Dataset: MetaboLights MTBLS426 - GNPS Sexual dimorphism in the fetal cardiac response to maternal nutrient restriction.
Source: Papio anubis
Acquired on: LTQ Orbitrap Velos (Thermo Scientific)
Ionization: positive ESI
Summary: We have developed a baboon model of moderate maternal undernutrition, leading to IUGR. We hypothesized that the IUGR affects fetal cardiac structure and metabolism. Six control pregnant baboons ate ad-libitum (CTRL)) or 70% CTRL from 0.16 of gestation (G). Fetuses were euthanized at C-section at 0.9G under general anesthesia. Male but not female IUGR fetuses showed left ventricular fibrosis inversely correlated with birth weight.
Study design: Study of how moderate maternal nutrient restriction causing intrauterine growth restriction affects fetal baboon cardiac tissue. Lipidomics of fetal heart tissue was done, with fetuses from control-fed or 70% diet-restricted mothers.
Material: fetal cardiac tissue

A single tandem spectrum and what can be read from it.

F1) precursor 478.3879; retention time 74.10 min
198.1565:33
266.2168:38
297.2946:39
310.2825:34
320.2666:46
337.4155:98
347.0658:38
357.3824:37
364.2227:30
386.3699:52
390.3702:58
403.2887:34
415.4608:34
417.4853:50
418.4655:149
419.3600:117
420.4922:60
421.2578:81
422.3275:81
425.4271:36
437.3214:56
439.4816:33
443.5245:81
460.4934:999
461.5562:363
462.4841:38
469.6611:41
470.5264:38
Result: Ion formula probably C29H52NO4+. Much of the strong signal is not assigned to this ion.
